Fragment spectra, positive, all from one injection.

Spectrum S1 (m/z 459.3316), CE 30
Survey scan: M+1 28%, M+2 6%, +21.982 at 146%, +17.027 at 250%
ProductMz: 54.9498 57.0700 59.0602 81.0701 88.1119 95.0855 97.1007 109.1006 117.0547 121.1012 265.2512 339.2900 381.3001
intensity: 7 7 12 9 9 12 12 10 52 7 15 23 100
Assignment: Likely formula C25H46O7 ([M+H]+, ion C25H47O7+). Confidence 0.97. tR 3.7 min.
Fragment ions: 57.0700 C4H9+ | 81.0701 C6H9+ | 95.0855 C7H11+ | 97.1007 C7H13+ | 109.1006 C8H13+ | 117.0547 C5H9O3+ | 121.1012 C9H13+ | 265.2512 C18H33O+ | 381.3001 C23H41O4+ (C2H6O3 lost)
Chance of each structure for C25H46O7 [M+H]+: 0.14 CCCCCCCCCCCCCCCC(CC(=O)OC(CO)COC(C)=O)OC(C)=O | 0.86 other

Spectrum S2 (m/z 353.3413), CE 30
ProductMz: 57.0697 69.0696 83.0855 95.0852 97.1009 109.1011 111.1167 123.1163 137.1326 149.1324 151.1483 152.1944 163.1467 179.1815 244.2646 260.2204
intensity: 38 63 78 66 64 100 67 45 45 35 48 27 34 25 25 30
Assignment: Likely formula C23H44O2 ([M+H]+, ion C23H45O2+). Confidence 0.84. The spectrum may be mixed. tR 3.7 min.
Fragment ions: 57.0697 C4H9+ | 69.0696 C5H9+ | 83.0855 C6H11+ | 95.0852 C7H11+ | 97.1009 C7H13+ | 109.1011 C8H13+ | 111.1167 C8H15+ | 123.1163 C9H15+ | 137.1326 C10H17+ | 149.1324 C11H17+ | 151.1483 C11H19+

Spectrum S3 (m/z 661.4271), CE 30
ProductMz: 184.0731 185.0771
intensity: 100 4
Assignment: Tentatively the lipid PS 28:1 (C34H64NO10P, [M+H-H2O]+). What was isolated is the M+1 isotope of that ion. Confidence 0.63. tR 3.7 min.

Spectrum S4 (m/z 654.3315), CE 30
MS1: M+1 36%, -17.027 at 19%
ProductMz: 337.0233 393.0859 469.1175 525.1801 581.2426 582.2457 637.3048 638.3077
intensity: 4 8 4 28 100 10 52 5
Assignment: Tentatively CC(C)(C)c1ccc(OP2(=O)OCC3(CO2)COP(=O)(Oc2ccc(C(C)(C)C)cc2C(C)(C)C)OC3)c(C(C)(C)C)c1 or a related isomer (C33H50O8P2, [M+NH4]+). This scan alone may not settle the call. Confidence 0.51. tR 3.7 min.
Fragment ions: 337.0233 C11H15O8P2+ | 393.0859 C15H23O8P2+ | 525.1801 C25H35O8P2+ | 581.2426 C29H43O8P2+ (C4H11N lost) | 637.3048 C33H51O8P2+ (NH3 lost)
Chance of each structure for C33H50O8P2 [M+NH4]+: 0.36 CC(C)(C)c1ccc(OP2(=O)OCC3(CO2)COP(=O)(Oc2ccc(C(C)(C)C)cc2C(C)(C)C)OC3)c(C(C)(C)C)c1 | 0.05 CC(C)(C)c1cccc(C(C)(C)C)c1OP1(=O)OCC2(CO1)COP(=O)(Oc1c(C(C)(C)C)cccc1C(C)(C)C)OC2 (in silico) | 0.59 other

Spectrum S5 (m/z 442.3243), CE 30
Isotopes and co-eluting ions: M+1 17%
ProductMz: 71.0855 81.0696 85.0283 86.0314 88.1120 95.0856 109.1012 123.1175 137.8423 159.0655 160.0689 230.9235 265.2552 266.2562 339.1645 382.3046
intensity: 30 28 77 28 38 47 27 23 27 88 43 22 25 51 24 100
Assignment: The ion is C25H45O6+. What was isolated is the M+1 isotope of that ion. tR 3.7 min.

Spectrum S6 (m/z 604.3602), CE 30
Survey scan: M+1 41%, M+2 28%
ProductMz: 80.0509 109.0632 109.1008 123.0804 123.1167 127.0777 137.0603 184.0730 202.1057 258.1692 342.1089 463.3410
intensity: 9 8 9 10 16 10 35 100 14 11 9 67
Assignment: Best ion formula, uncertain: C30H55NO9P+. Confidence 0.62. tR 3.7 min.
Fragment ions: 109.1008 C8H13+ | 123.0804 C8H11O+ | 123.1167 C9H15+ | 137.0603 C8H9O2+ | 184.0730 C5H15NO4P+ | 258.1692 C13H24NO4+ | 463.3410 C28H47O5+

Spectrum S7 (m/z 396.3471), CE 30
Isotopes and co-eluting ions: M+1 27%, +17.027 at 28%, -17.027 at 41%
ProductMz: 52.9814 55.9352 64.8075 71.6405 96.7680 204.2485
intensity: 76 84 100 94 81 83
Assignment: Best ion formula, uncertain: C24H46NO3+. This scan alone may not settle the call. Some main peaks are unassigned, so the spectrum may be mixed. tR 3.7 min.

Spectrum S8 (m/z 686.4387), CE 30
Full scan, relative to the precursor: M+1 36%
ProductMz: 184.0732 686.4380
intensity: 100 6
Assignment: Likely the lipid PS O-30:4 (C36H64NO9P, [M+H]+). Confidence 0.85. tR 3.7 min.
Fragment ions: 184.0732 C5H15NO4P+ | 686.4380 precursor

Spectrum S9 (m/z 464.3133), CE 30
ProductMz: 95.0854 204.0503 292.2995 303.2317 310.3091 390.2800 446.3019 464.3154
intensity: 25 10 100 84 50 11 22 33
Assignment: Tentatively the lipid LPE O-18:2 (C23H46NO6P, [M+H]+). Confidence 0.53. The spectrum may be mixed. tR 3.8 min.
Fragment ions: 95.0854 C7H11+ | 292.2995 C20H38N+ | 303.2317 C20H31O2+ | 310.3091 C20H40NO+ | 446.3019 C23H45NO5P+ (H2O lost) | 464.3154 precursor

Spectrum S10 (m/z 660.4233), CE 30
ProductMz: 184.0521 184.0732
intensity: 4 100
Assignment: Tentatively the lipid PS O-28:3 (C34H62NO9P, [M+H]+). Confidence 0.65. The spectrum may be mixed. tR 3.8 min.
Fragment ions: 184.0732 C5H15NO4P+

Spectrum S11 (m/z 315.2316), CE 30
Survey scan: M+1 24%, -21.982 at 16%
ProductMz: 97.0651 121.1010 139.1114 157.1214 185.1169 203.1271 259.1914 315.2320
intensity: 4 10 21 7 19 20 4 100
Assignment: Best ion formula, uncertain: C21H31O2+. tR 3.8 min.

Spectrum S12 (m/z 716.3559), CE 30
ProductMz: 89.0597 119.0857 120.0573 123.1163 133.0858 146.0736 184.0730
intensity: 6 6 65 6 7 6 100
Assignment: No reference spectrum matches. No confident formula. Fragments with one fitting formula: 133.0858 C6H13O3+, 123.1163 C9H15+, 119.0857 C9H11+, 89.0597 C4H9O2+. The spectrum may be mixed. tR 3.8 min.

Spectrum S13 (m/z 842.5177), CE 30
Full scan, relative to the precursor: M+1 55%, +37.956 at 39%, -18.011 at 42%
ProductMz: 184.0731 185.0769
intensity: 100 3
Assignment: Best ion formula, uncertain: C44H77NO12P+. Confidence 0.58. tR 3.8 min.
Fragment ions: 184.0731 C5H15NO4P+
Chance of each structure for C44H76NO12P [M+H]+: 0.13 CCCCCC(O)C=CC1C(O)CC(O)C1CC=CCC(=O)OCC(COP(=O)([O-])OCC[N+](C)(C)C)OC(=O)CCCCCCCCc1oc(CCC)c(C)c1C | 0.11 CCCCCC(O)C=CC1C(O)CC(O)C1CC=CCC(=O)OC(COC(=O)CCCCCCCCc1oc(CCC)c(C)c1C)COP(=O)([O-])OCC[N+](C)(C)C | 0.76 other

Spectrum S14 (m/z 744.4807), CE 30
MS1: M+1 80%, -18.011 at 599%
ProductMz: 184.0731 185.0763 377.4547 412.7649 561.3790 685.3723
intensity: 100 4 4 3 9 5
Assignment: Likely formula C39H70NO10P ([M+H]+, ion C39H71NO10P+). Confidence 0.86. tR 3.8 min.
Fragment ions: 184.0731 C5H15NO4P+ | 561.3790 C33H53O7+

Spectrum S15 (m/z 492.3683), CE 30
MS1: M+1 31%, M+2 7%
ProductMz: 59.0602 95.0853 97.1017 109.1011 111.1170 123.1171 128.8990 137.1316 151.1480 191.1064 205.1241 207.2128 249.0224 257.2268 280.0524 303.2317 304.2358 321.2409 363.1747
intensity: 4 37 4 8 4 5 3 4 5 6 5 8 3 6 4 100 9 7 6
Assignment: Best ion formula, uncertain: C29H50NO5+. Confidence 0.77. tR 3.8 min.
Fragment ions: 95.0853 C7H11+ | 109.1011 C8H13+ | 111.1170 C8H15+ | 123.1171 C9H15+ | 151.1480 C11H19+ | 191.1064 C12H15O2+ | 303.2317 C20H31O2+ | 321.2409 C20H33O3+

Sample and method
Organism: Caenorhabditis elegans
Acquired on: Thermo Orbitrap ID-X Tribrid
This injection: genotype: wild type; time: day 1 adult; material: whole worms (day 1 adults); medium: NGM plates with OP50, 51 mM NaCl; method: positive mode lipidomics, C18; sample source: C.Elegans tissue
Data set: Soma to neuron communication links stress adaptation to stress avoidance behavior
